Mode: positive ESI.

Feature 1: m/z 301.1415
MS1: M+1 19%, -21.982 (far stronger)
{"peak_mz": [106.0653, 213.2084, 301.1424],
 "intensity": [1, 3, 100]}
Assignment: Composition C16H22NaO4+; not identified further. Another ion of the same compound would help confirm this. tR 746 s. CE 30.

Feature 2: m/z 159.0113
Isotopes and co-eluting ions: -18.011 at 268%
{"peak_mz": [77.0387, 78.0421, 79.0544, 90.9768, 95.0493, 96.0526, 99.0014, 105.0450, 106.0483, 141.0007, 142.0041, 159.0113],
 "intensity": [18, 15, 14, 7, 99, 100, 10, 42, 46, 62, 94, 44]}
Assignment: Composition C6H7O3S+; not identified further. Much of the strong signal is not assigned to this ion. tR 746 s. CE 30.

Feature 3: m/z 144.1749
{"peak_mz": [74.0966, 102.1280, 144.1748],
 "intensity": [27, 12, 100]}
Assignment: Ion C9H22N+, likely [M+H]+ of C9H21N; structure open. Estimated probability 0.82. tR 747 s. CE 30.
Assigned peaks: m/z 144.1748 precursor | m/z 102.1280 C6H16N+ (loss of C3H6) | m/z 74.0966 C4H12N+ (loss of C5H10)

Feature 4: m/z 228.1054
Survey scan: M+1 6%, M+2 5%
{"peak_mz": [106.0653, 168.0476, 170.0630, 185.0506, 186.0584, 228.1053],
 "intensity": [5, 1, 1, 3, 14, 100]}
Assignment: Mass differences fit C3H6 to 186.0584. Candidate ion formulas, none certain: C11H18NO2S+ (score 0.87, explains 90%). The first would be C11H17NO2S as [M+H]+. If C11H18NO2S+: main product ions: 186.0584 C8H12NO2S+, 170.0630 C8H12NOS+, 168.0476 C8H10NOS+, 106.0653 C7H8N+. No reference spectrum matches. tR 747 s. CE 30.

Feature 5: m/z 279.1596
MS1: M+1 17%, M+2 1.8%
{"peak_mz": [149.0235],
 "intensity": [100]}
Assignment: Tentatively Dibutyl phthalate, CCCCOC(=O)c1ccccc1C(=O)OCCCC or a related isomer (C16H22O4, [M+H]+). Estimated probability 0.63. tR 747 s. CE 30.
Assigned peaks: m/z 149.0235 C8H5O3+
Chance of each structure for C16H22O4 [M+H]+: Dibutyl phthalate, CCCCOC(=O)c1ccccc1C(=O)OCCCC: 0.47 | Diisobutyl phthalate, CC(C)COC(=O)c1ccccc1C(=O)OCC(C)C: 0.06 | Octyl hydrogen phthalate, CCCCCCCCOC(=O)c1ccccc1C(=O)O: 0.05 | something else: 0.42

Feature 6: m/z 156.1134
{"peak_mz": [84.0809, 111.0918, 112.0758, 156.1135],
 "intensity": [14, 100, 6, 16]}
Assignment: Ion C7H14N3O+, likely [M+H]+ of C7H13N3O; structure open. Class: Carboxylic acids and derivatives. Estimated probability 0.71. tR 748 s. CE 30.
Assigned peaks: m/z 156.1135 precursor | m/z 112.0758 C6H10NO+ (loss of CH4N2) | m/z 111.0918 C6H11N2+ (loss of CH3NO) | m/z 84.0809 C5H10N+ (loss of C2H4N2O)

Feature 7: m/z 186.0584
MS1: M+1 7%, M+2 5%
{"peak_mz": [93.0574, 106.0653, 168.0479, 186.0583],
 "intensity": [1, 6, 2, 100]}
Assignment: Tentative composition C8H12NO2S+. This spectrum alone may not be enough to confirm it. Estimated probability 0.82. tR 748 s. CE 30.
Assigned peaks: m/z 186.0583 precursor | m/z 168.0479 C8H10NOS+ (loss of H2O) | m/z 106.0653 C7H8N+ (loss of CH4O2S) | m/z 93.0574 C6H7N+•

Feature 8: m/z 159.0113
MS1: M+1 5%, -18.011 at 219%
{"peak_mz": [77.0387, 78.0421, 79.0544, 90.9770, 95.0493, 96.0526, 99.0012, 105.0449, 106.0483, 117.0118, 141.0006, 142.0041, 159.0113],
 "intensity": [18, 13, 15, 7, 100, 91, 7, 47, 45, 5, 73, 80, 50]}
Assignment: Benzenesulfonic acid, O=S(=O)(O)c1ccccc1; C6H6O3S, [M+H]+. No standard was run. Much of the strong signal is not assigned to this ion. tR 749 s. CE 30.

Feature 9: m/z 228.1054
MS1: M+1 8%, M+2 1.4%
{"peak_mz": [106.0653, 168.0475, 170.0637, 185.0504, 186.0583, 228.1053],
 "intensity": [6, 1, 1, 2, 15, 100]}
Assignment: Mass differences fit C3H6 to 186.0583. Candidate ion formulas, none certain: C11H18NO2S+ (score 0.76, explains 89%). The first would be C11H17NO2S as [M+H]+. If C11H18NO2S+: fragment formulas: 186.0583 C8H12NO2S+, 170.0637 C8H12NOS+, 168.0475 C8H10NOS+, 106.0653 C7H8N+. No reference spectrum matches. tR 749 s. CE 30.

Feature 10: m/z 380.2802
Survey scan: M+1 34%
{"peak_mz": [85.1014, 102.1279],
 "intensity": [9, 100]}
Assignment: Tentative composition C22H38NO4+. Estimated probability 0.74. tR 750 s. CE 30.
Assigned peaks: m/z 102.1279 C6H16N+ | m/z 85.1014 C6H13+

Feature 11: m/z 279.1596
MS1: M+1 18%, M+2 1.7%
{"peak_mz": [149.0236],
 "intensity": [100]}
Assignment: Tentatively Dibutyl phthalate, CCCCOC(=O)c1ccccc1C(=O)OCCCC or a related isomer (C16H22O4, [M+H]+). Class: Benzene and substituted derivatives. Estimated probability 0.61. tR 750 s. CE 30.
Assigned peaks: m/z 149.0236 C8H5O3+
Chance of each structure for C16H22O4 [M+H]+: Dibutyl phthalate, CCCCOC(=O)c1ccccc1C(=O)OCCCC: 0.48 | Diisobutyl phthalate, CC(C)COC(=O)c1ccccc1C(=O)OCC(C)C: 0.07 | Octyl hydrogen phthalate, CCCCCCCCOC(=O)c1ccccc1C(=O)O: 0.05 | something else: 0.40

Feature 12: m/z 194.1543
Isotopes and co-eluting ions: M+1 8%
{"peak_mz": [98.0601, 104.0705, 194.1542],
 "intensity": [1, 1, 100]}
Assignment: Tentative composition C12H20NO+. Estimated probability 0.78. tR 750 s. CE 30.
Assigned peaks: m/z 194.1542 precursor | m/z 98.0601 C5H8NO+ (loss of C7H12)

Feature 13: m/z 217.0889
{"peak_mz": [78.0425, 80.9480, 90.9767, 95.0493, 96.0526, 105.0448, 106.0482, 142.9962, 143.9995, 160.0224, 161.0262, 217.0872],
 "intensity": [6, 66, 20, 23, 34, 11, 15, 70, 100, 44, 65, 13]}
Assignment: Mass differences fit C4H8 to 161.0262. Small ions: 95.0493 C6H7O+. Formula: undetermined. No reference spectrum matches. tR 750 s. CE 30.

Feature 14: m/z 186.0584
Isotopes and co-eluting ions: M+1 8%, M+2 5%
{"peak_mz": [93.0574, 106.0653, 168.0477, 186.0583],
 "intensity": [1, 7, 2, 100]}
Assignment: Tentative composition C8H12NO2S+. This spectrum alone may not be enough to confirm it. Estimated probability 0.82. tR 751 s. CE 30.
Assigned peaks: m/z 186.0583 precursor | m/z 168.0477 C8H10NOS+ (loss of H2O) | m/z 106.0653 C7H8N+ (loss of CH4O2S) | m/z 93.0574 C6H7N+•

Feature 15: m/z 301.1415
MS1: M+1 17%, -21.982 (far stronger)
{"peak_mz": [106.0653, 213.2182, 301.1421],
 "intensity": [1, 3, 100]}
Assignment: Composition C16H22NaO4+; not identified further. Another ion of the same compound would help confirm this. tR 751 s. CE 30.

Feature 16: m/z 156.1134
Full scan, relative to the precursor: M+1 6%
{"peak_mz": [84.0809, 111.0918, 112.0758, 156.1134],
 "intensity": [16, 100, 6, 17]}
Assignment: Ion C7H14N3O+, likely [M+H]+ of C7H13N3O; structure open. Estimated probability 0.71. tR 751 s. CE 30.
Assigned peaks: m/z 156.1134 precursor | m/z 112.0758 C6H10NO+ (loss of CH4N2) | m/z 111.0918 C6H11N2+ (loss of CH3NO) | m/z 84.0809 C5H10N+ (loss of C2H4N2O)

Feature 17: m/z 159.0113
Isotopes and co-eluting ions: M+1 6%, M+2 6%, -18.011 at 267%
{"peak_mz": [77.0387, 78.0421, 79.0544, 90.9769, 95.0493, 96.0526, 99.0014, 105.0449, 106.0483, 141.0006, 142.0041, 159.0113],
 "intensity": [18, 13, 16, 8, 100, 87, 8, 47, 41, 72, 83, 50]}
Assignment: Benzenesulfonic acid, O=S(=O)(O)c1ccccc1; C6H6O3S, [M+H]+. No standard was run. Much of the strong signal is not assigned to this ion. tR 752 s. CE 30.

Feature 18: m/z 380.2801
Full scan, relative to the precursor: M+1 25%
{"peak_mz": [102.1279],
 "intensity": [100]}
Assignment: Tentative composition C22H38NO4+. Estimated probability 0.82. tR 752 s. CE 30.
Assigned peaks: m/z 102.1279 C6H16N+

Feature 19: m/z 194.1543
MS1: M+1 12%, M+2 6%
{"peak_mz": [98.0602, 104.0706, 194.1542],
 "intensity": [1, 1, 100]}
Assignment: Tentative composition C12H20NO+. Estimated probability 0.78. tR 753 s. CE 30.
Assigned peaks: m/z 194.1542 precursor | m/z 98.0602 C5H8NO+ (loss of C7H12)

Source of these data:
Source: Arabidopsis thaliana
Mass spectrometer: Thermo Q Exactive HF hybrid Orbitrap
Method: lipidomics, CSH C18, positive mode
Material: plant tissue
Study: Arabidopsis Nit1 knockout metabolomics
Accession: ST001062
